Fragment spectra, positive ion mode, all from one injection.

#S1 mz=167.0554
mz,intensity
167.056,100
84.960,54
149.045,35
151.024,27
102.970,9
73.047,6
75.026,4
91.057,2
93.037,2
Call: Neutral losses: H2O to 149.045. Eluted at 13.9 min.

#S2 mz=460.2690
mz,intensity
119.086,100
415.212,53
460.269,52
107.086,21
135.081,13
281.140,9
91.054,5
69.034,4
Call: Neutral losses: C2H7N to 415.212. Ranked ion formulas (unconfirmed): C26H38NO6+ (81% of fragment height). Under C26H38NO6+: fragment formulas: 415.212 C24H31O6+, 135.081 C9H11O+, 119.086 C9H11+, 107.086 C8H11+, 91.054 C7H7+. Eluted at 17.8 min.

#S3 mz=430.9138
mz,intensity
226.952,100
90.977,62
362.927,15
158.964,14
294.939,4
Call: Reads as inorganic or metal-containing ion. Eluted at 23.0 min.

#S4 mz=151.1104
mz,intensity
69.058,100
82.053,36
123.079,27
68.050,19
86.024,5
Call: Neutral losses: C2H4 to 123.079. Eluted at 0.4 min.

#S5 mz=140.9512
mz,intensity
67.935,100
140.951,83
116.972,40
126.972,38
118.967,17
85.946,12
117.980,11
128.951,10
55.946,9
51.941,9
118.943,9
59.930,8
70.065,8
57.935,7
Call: Reads as inorganic or metal-containing ion. Eluted at 0.5 min.

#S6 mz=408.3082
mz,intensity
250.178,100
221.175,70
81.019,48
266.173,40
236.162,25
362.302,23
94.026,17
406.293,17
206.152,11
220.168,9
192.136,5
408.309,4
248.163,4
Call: Ranked ion formulas (unconfirmed): C22H43NNaO4+ (78% of fragment height). Eluted at 20.6 min.

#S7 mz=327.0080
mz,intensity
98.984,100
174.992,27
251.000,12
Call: Best ion formula, uncertain: C9H19Cl3O4P+. Eluted at 17.7 min.
Possible structures for C9H18Cl3O4P [M+H]+ (probability): 19% Tris(2-chloropropyl) phosphate, CC(Cl)COP(=O)(OCC(C)Cl)OCC(C)Cl; 17% Tris(1-chloro-2-propyl)phosphate, CC(CCl)OP(=O)(OC(C)CCl)OC(C)CCl; 6% bis(1-chloropropan-2-yl) 2-chloropropyl phosphate, CC(Cl)COP(=O)(OC(C)CCl)OC(C)CCl; 4% 1-chloropropan-2-yl bis(2-chloropropyl) phosphate, CC(Cl)COP(=O)(OCC(C)Cl)OC(C)CCl; 4% Tris(3-chloropropyl) phosphate, O=P(OCCCCl)(OCCCCl)OCCCCl; 50% other

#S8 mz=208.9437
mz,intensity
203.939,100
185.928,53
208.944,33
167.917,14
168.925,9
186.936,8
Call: Reads as inorganic or metal-containing ion. Eluted at 0.7 min.

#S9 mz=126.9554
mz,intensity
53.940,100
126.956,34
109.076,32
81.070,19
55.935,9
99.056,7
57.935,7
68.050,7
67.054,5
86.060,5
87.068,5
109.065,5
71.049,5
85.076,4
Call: No confident match or formula. Eluted at 0.6 min.

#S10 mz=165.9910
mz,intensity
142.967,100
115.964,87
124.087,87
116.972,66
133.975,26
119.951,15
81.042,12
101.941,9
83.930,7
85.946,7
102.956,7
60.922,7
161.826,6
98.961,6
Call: Reads as inorganic or metal-containing ion. Eluted at 18.0 min.

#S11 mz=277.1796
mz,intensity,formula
277.180,100,precursor
57.070,16,C4H9+
235.169,16,C15H23O2+ (loss of C2H2O)
179.107,10,C11H15O2+ (loss of C6H10O)
219.138,2,C14H19O2+ (loss of C3H6O)
146.912,2,
215.034,2,
155.991,2,
60.901,1,
59.062,1,
Call: [M+H]+ of C17H24O3; a weak lead is (2,6-ditert-butyl-4-formylphenyl) acetate, CC(=O)Oc1c(C(C)(C)C)cc(C=O)cc1C(C)(C)C or something close to it. Eluted at 17.6 min.
Possible structures for C17H24O3 [M+H]+ (probability): 21% (2,6-ditert-butyl-4-formylphenyl) acetate, CC(=O)Oc1c(C(C)(C)C)cc(C=O)cc1C(C)(C)C; 5% (2,4-ditert-butyl-6-formylphenyl) acetate, CC(=O)Oc1c(C=O)cc(C(C)(C)C)cc1C(C)(C)C; 3% (3,6-ditert-butyl-2-formylphenyl) acetate, CC(=O)Oc1c(C(C)(C)C)ccc(C(C)(C)C)c1C=O; 3% CC(=O)OC=C1C=C(C(C)(C)C)C(=O)C(C(C)(C)C)=C1; 68% other

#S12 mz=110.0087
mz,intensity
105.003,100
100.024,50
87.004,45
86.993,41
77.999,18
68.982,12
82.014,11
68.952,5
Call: Probably not a sample metabolite as such: magnesium adduct ion, MgC3H4NO2+. Eluted at 1.5 min.

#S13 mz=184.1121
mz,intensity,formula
184.112,100,precursor
107.073,31,C7H9N+•
169.089,11,C12H11N+•
106.065,10,C7H8N+ (loss of C6H6)
92.050,8,C6H6N+ (loss of C7H8)
93.057,6,C6H7N+•
106.037,2,
65.039,1,C5H5+
105.033,1,
Call: [M+H]+ of C13H13N; a weak lead is 4-methyl-N-phenylaniline, Cc1ccc(Nc2ccccc2)cc1 or something close to it. Eluted at 18.5 min.

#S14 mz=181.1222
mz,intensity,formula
181.122,100,precursor
116.972,35,
153.128,14,C10H17O+ (loss of CO)
135.117,12,C10H15+ (loss of CH2O2)
111.081,11,C7H11O+ (loss of C4H6O)
139.988,10,
95.086,9,C7H11+ (loss of C4H6O2)
57.935,5,
107.086,4,C8H11+ (loss of C3H6O2)
93.070,4,C7H9+ (loss of C4H8O2)
57.070,4,C4H9+
121.101,3,C9H13+ (loss of C2H4O2)
139.040,3,
98.962,3,
Call: Ion formula C11H17O2+; adduct and structure open. Eluted at 17.9 min.

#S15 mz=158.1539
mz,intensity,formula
158.154,100,precursor
102.091,31,C5H12NO+ (loss of C4H8)
57.070,19,C4H9+
Call: C9H20NO+; most likely C9H19NO as [M+H]+. No structure assigned. Eluted at 17.4 min.

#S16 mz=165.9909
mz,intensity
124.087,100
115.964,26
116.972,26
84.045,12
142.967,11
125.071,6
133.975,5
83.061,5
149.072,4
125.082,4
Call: No confident match or formula. Eluted at 18.8 min.

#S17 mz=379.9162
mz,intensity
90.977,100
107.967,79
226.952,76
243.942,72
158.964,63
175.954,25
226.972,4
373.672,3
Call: Reads as inorganic or metal-containing ion. Eluted at 22.9 min.

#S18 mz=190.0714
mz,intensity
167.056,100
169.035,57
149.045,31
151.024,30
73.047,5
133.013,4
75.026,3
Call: Reads as siloxane background ion. Eluted at 13.9 min.

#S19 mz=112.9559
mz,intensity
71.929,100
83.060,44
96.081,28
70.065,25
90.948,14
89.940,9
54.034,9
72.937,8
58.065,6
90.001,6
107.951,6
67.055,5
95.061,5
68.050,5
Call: Reads as inorganic or metal-containing ion. A better scan would help confirm this. Eluted at 0.5 min.

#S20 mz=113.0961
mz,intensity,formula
95.086,100,C7H11+ (loss of H2O)
113.096,66,precursor
67.054,13,C5H7+ (loss of C2H6O)
71.930,6,
71.940,4,
96.081,4,
95.049,3,
90.001,3,
Call: [M+H]+ of C7H12O; best candidate, uncertain: 2-methylcyclohexanone, CC1CCCCC1=O. Eluted at 7.5 min.
Possible structures for C7H12O [M+H]+ (probability): 65% 2-methylcyclohexanone, CC1CCCCC1=O; 35% other

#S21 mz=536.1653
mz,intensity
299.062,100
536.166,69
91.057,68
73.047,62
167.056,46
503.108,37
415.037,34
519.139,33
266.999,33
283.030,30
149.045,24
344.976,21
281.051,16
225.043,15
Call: Neutral losses: NH3 to 519.139. Eluted at 21.6 min.

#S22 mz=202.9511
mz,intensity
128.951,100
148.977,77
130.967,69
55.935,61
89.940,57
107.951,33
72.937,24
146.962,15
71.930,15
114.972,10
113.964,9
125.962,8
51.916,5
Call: Reads as inorganic or metal-containing ion. Eluted at 0.5 min.

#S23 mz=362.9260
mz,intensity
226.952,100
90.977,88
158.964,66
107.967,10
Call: Reads as inorganic or metal-containing ion. Eluted at 22.8 min.

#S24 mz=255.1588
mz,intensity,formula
195.138,100,C12H19O2+ (loss of C2H4O2)
255.158,27,precursor
57.070,17,C4H9+
109.101,14,C8H13+
149.132,5,C11H17+
111.081,5,C7H11O+
95.086,5,C7H11+
196.079,4,
107.085,4,C8H11+
151.149,4,C11H19+
129.903,3,
54.971,3,
Call: C14H23O4+; most likely C14H22O4 as [M+H]+. No structure assigned. Eluted at 17.4 min.

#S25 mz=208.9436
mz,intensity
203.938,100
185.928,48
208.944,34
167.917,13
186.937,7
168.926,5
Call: Reads as inorganic or metal-containing ion. Eluted at 1.2 min.

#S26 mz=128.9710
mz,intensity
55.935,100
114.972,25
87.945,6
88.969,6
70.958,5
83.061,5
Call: Reads as inorganic or metal-containing ion. Eluted at 0.5 min.

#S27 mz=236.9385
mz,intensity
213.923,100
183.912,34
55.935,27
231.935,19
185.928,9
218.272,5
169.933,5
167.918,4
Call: Reads as inorganic or metal-containing ion. Eluted at 0.5 min.

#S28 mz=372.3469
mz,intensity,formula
354.336,100,C22H44NO2+ (loss of H2O)
356.071,51,
355.320,44,C22H43O3+ (loss of NH3)
55.055,29,C4H7+
69.070,28,C5H9+
319.300,27,C22H39O+ (loss of 2 H2O + NH3)
81.070,22,C6H9+
57.070,21,C4H9+
336.327,20,C22H42NO+ (loss of 2 H2O)
95.086,20,C7H11+
67.054,19,C5H7+
372.349,19,precursor
91.058,17,
83.086,16,C6H11+
Call: C22H46NO3+; most likely C22H45NO3 as [M+H]+. No structure assigned. Eluted at 18.9 min.

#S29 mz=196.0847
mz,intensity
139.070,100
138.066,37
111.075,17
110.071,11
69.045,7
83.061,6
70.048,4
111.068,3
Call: No annotation. Eluted at 7.1 min.

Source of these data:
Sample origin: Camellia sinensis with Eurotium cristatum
This injection: setting: 27 C fermentation temperature; medium: 29% initial moisture; time: day 5
Project: Chinese Hunan Fuzhuan brick tea project datasets
